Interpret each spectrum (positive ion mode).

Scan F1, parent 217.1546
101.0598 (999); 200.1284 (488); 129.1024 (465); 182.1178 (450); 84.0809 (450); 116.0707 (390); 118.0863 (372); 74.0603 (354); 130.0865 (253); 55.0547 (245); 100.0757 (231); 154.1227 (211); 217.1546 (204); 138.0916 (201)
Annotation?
[M+H]+ of C10H20N2O3; a weak lead is Lys-C4:0, CCCC(=O)NC(CCCCN)C(=O)O or something close to it. Likely class: Carboxylic acids and derivatives. Estimated probability 0.55. Observed at 0.4 min.
Assigned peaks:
- 55.0547 = C4H7+
- 74.0603 = C3H8NO+
- 84.0809 = C5H10N+
- 100.0757 = C5H10NO+
- 101.0598 = C5H9O2+
- 116.0707 = C5H10NO2+
- 118.0863 = C5H12NO2+ (loss of C5H9NO)
- 129.1024 = C6H13N2O+ (loss of C4H8O2)
- 130.0865 = C6H12NO2+ (loss of C4H9NO)
- 138.0916 = C8H12NO+ (loss of C2H9NO2)
- 154.1227 = C9H16NO+ (loss of CH5NO2)
- 182.1178 = C10H16NO2+ (loss of H2O + NH3)
- 200.1284 = C10H18NO3+ (loss of NH3)
- 217.1546 = precursor

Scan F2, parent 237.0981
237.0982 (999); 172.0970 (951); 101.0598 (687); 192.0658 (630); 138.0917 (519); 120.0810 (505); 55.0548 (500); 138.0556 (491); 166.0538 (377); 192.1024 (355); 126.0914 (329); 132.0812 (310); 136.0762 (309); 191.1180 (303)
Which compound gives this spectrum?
Fragments with one fitting formula: 172.0970 C8H14NO3+, 138.0917 C8H12NO+, 138.0556 C7H8NO2+, 136.0762 C8H10NO+, 126.0914 C7H12NO+, 120.0810 C8H10N+, 101.0598 C5H9O2+, 55.0548 C4H7+. Often a marker: 136.0762 (tyrosine immonium), 120.0810 (phenylalanine immonium); isomers are possible. No confident formula. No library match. Observed at 0.6 min.

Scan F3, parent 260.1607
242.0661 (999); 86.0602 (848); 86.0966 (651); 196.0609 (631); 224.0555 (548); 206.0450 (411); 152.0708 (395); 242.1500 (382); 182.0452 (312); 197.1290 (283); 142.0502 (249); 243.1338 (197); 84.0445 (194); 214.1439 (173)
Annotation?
Ion C11H22N3O4+, likely [M+H]+ of C11H21N3O4; structure open. Likely class: Carboxylic acids and derivatives. Estimated probability 0.99. Observed at 0.6 min.
Assigned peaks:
- 84.0445 = C4H6NO+
- 86.0602 = C4H8NO+
- 86.0966 = C5H12N+
- 142.0502 = C6H8NO3+
- 152.0708 = C8H10NO2+
- 197.1290 = C10H17N2O2+ (loss of CH5NO2)
- 242.1500 = C11H20N3O3+ (loss of H2O)
- 243.1338 = C11H19N2O4+ (loss of NH3)

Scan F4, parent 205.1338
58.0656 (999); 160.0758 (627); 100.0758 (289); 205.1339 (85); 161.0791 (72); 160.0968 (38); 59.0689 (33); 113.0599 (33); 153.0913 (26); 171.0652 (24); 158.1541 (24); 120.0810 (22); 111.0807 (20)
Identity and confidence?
[M+H]+ of C12H16N2O; a weak lead is Bufotenine, CN(C)CCc1c[nH]c2ccc(O)cc12 or something close to it. Likely class: Indoles and derivatives. Estimated probability 0.65. Observed at 0.6 min.
Ranked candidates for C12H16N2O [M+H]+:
- 0.17 Bufotenine, CN(C)CCc1c[nH]c2ccc(O)cc12
- 0.04 2-[2-(dimethylamino)ethyl]-1H-indol-4-ol, CN(C)CCc1cc2c(O)cccc2[nH]1
- 0.04 Psilocin, CN(C)CCc1c[nH]c2cccc(O)c12
- 0.75 not listed
Assigned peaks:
- 58.0656 = C3H8N+
- 100.0758 = C5H10NO+
- 160.0758 = C10H10NO+ (loss of C2H7N)
- 205.1339 = precursor

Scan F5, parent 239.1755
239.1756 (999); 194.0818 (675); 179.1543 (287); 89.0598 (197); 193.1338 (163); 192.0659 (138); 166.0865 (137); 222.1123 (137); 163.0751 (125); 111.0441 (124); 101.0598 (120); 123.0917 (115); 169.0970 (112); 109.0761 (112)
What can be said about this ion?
Neutral losses: C2H6O to 193.1338, C2H4O2 to 179.1543. Fragments with one fitting formula: 169.0970 C8H13N2O2+, 123.0917 C7H11N2+, 111.0441 C6H7O2+, 109.0761 C6H9N2+, 101.0598 C5H9O2+, 89.0598 C4H9O2+. Often a marker: 89.0598 (polyethylene glycol unit); isomers are possible. No confident formula. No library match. Observed at 0.8 min.

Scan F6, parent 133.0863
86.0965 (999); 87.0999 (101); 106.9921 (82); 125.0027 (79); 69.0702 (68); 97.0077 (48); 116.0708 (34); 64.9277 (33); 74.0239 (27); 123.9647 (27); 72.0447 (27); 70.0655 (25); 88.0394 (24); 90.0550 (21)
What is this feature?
Fragments with one fitting formula: 69.0702 C5H9+. No confident formula. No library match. Observed at 1.1 min.

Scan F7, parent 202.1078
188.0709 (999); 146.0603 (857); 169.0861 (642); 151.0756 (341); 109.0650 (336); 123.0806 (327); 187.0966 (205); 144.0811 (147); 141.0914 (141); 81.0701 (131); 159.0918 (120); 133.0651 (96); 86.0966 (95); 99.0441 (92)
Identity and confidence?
The ion is C9H16NO4+. This scan alone may not settle the call. Observed at 1.3 min.

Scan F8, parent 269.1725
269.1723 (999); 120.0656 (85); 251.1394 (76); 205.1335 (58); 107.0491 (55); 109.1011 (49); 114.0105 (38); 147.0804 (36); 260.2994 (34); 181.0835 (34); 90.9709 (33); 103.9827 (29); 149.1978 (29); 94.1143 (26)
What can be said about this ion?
Fragments with one fitting formula: 120.0656 C4H10NO3+. No confident formula. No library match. Observed at 1.6 min.

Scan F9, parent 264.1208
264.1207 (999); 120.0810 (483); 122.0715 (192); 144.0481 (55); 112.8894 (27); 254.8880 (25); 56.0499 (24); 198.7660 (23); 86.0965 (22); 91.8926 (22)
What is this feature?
Best ion formula, uncertain: C12H19NNaO4+. Another ion of the same compound would help confirm this. Estimated probability 0.87. Observed at 1.8 min.
Assigned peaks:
- 56.0499 = C3H6N+
- 86.0965 = C5H12N+
- 120.0810 = C8H10N+
- 264.1207 = precursor

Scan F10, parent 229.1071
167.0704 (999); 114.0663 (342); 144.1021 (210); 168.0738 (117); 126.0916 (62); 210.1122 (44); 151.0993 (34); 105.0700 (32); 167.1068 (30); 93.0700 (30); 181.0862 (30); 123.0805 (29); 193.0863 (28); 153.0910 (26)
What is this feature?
Ion C11H17O5+, likely [M+H]+ of C11H16O5; structure open. Estimated probability 0.86. Observed at 1.8 min.
Ranked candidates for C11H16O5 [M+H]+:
- 0.16 chlamydospordiol, COc1cc(=O)oc(C(C)C(C)O)c1CO
- 0.04 3-(4-hydroxy-3,5-dimethoxyphenyl)propane-1,2-diol, COc1cc(CC(O)CO)cc(OC)c1O
- 0.80 not listed
Assigned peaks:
- 167.0704 = C9H11O3+ (loss of C2H6O2)

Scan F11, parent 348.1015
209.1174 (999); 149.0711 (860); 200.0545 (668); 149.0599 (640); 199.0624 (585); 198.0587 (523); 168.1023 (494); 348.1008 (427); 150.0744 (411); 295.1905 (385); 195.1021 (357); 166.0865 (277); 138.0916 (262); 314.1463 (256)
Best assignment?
Best ion formula, uncertain: C16H18N3O4S+. Estimated probability 0.63. Observed at 2.8 min.
Ranked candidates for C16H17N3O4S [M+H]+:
- 0.15 COc1ccc(C=NNS(=O)(=O)c2ccc(NC(C)=O)cc2)cc1
- 0.05 CC(=O)Nc1ccc(S(=O)(=O)NN=Cc2ccc(C)c(O)c2)cc1 (in silico)
- 0.80 not listed
Assigned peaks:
- 138.0916 = C8H12NO+
- 149.0599 = C9H9O2+
- 149.0711 = C8H9N2O+
- 166.0865 = C9H12NO2+
- 168.1023 = C9H14NO2+
- 195.1021 = C11H15O3+
- 198.0587 = C9H12NO2S+
- 348.1008 = precursor

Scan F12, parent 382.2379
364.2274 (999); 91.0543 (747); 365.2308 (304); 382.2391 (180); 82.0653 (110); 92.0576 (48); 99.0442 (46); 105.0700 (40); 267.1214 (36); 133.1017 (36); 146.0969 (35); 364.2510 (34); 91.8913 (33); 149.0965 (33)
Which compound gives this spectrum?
Ion C24H32NO3+, likely [M+H]+ of C24H31NO3; structure open. Estimated probability 0.87. Observed at 3.3 min.
Ranked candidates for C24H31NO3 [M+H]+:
- 0.40 COc1cc2c(cc1OC)C(O)C(CC1CCN(Cc3ccccc3)CC1)C2
- 0.60 not listed
Assigned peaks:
- 82.0653 = C5H8N+
- 91.0543 = C7H7+
- 99.0442 = C5H7O2+
- 105.0700 = C8H9+
- 364.2274 = C24H30NO2+ (loss of H2O)
- 382.2391 = precursor

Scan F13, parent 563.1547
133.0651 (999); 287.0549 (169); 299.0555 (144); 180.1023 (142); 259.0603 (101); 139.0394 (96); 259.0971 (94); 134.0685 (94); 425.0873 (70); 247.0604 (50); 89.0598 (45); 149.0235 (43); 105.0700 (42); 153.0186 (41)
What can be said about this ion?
Ion C30H27O11+, likely [M+H]+ of C30H26O11; structure open. Likely class: Flavonoids. Estimated probability 0.87. Observed at 3.4 min.
Assigned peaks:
- 89.0598 = C4H9O2+
- 105.0700 = C8H9+
- 133.0651 = C9H9O+
- 139.0394 = C7H7O3+
- 149.0235 = C8H5O3+
- 153.0186 = C7H5O4+
- 247.0604 = C13H11O5+
- 259.0603 = C14H11O5+
- 259.0971 = C15H15O4+
- 287.0549 = C15H11O6+
- 299.0555 = C16H11O6+
- 425.0873 = C22H17O9+

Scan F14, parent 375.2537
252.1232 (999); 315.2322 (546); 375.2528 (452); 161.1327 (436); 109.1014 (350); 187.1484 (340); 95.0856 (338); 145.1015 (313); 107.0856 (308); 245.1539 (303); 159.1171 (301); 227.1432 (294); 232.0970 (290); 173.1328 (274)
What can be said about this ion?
Ion C23H35O4+, likely [M+H]+ of C23H34O4; structure open. Estimated probability 0.85. Observed at 3.5 min.
Ranked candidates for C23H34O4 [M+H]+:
- 0.16 Rostafuroxin, CC12CCC(O)CC1CCC1C2CCC2(C)C(O)(c3ccoc3)CCC12O
- 0.84 not listed
Assigned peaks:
- 95.0856 = C7H11+
- 107.0856 = C8H11+
- 109.1014 = C8H13+
- 145.1015 = C11H13+
- 159.1171 = C12H15+
- 161.1327 = C12H17+
- 173.1328 = C13H17+
- 187.1484 = C14H19+
- 227.1432 = C16H19O+
- 245.1539 = C16H21O2+
- 315.2322 = C21H31O2+ (loss of C2H4O2)
- 375.2528 = precursor

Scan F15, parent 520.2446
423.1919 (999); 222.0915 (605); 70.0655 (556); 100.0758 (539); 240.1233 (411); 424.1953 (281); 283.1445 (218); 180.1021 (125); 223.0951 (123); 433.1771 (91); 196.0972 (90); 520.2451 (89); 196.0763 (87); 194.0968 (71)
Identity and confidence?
Best ion formula, uncertain: C29H34N3O6+. Estimated probability 0.56. Observed at 3.5 min.
Assigned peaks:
- 70.0655 = C4H8N+
- 100.0758 = C5H10NO+
- 180.1021 = C10H14NO2+
- 194.0968 = C14H12N+
- 196.0763 = C13H10NO+
- 196.0972 = C10H14NO3+
- 222.0915 = C15H12NO+
- 240.1233 = C12H18NO4+
- 283.1445 = C17H19N2O2+
- 423.1919 = C24H27N2O5+ (loss of C5H7NO)
- 433.1771 = C25H25N2O5+ (loss of C4H9NO)
- 520.2451 = precursor

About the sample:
Sample origin: Homo sapiens
MS platform: Q Exactive
Study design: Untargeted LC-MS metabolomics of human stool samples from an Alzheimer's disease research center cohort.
Material: stool
Project: U19 Stanford ADRC Samples
Tags: metabolomics, stool samples
Accession: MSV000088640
